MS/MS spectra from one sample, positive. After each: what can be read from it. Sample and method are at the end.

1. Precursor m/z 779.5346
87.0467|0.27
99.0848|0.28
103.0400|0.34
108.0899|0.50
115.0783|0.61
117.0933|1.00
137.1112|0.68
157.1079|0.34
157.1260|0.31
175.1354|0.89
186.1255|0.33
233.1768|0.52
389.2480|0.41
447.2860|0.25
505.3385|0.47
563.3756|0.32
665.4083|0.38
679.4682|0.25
By mass alone: 117.0933 C6H13O2+. Eluted at 538 s.

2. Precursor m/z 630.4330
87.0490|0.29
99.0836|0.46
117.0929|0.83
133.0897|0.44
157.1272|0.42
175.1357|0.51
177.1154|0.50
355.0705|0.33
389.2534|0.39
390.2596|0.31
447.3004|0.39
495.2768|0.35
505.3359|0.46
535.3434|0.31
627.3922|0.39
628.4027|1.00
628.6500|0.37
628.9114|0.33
Likely siloxane background ion. A better scan would help confirm this. Eluted at 541 s.

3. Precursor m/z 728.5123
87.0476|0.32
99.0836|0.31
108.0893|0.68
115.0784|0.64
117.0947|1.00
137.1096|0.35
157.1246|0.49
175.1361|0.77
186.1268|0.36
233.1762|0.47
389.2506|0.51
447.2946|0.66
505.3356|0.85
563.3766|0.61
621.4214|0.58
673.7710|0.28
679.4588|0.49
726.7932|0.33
By mass alone: 157.1246 C9H17O2+, 137.1096 C8H13N2+. Eluted at 554 s.

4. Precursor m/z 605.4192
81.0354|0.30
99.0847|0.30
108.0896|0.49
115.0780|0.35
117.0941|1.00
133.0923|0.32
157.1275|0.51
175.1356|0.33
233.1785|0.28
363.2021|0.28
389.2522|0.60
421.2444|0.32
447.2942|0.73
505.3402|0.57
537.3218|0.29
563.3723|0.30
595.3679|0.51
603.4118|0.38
Losses from the precursor: C3H6 to 563.3723. By mass alone: 81.0354 C5H5O+. Eluted at 560 s.

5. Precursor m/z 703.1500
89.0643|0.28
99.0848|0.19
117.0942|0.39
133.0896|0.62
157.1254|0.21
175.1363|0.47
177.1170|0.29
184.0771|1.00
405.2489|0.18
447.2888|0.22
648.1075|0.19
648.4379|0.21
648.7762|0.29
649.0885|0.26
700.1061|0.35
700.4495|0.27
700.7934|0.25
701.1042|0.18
Likely siloxane background ion. A better scan would help confirm this. Eluted at 569 s.

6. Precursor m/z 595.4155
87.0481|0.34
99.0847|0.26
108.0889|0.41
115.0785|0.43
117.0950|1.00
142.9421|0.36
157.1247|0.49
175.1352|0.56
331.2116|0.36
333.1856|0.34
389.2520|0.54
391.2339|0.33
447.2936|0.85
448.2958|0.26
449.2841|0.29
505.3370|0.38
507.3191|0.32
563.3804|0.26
By mass alone: 157.1247 C9H17O2+. Eluted at 574 s.

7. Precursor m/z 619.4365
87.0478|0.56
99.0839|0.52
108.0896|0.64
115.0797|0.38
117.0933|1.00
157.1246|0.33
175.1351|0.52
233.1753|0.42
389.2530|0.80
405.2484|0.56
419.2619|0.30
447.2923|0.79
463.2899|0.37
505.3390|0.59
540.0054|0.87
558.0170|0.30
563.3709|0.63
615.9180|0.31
Losses from the precursor: C4H8 to 563.3709. By mass alone: 157.1246 C9H17O2+. Eluted at 597 s.

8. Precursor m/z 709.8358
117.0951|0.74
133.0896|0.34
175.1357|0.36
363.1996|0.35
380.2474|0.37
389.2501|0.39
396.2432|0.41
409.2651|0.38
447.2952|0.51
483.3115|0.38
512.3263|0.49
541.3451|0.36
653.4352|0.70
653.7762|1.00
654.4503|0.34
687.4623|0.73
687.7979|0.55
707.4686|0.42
Losses from the precursor: C4H8 to 653.7762. Eluted at 612 s.

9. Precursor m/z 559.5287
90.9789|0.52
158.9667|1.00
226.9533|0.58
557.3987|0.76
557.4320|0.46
Likely inorganic or metal-containing ion. A better scan would help confirm this. Eluted at 694 s.

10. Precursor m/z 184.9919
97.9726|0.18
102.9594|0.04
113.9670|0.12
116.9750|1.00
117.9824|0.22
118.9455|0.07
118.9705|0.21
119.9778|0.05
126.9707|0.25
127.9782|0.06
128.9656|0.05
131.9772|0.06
Likely inorganic or metal-containing ion. Eluted at 742 s.

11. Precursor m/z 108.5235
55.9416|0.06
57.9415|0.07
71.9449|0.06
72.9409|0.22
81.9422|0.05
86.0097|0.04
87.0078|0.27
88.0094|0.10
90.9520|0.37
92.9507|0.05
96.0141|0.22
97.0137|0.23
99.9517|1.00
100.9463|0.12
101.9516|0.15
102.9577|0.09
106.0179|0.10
Likely inorganic or metal-containing ion. Eluted at 742 s.

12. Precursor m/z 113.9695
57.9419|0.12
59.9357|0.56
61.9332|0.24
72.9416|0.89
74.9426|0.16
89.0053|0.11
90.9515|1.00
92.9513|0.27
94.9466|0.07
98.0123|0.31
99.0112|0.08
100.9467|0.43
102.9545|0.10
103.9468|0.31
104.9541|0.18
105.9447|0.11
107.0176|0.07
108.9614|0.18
Likely inorganic or metal-containing ion. Eluted at 743 s.

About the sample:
Organism: Mus musculus
MS platform: impact
This injection: treatment: uninfected control; health: healthy; latitude and longitude as deposited: 32.84 N, 117.26 W; infection phase: pre; time: day 0 post-infection; method: LC-MS C18 positive ESI, maXis Impact; extract: 50% methanol; material: feces
Keywords: Chagas, fecal, Trypanosoma cruzi
Repository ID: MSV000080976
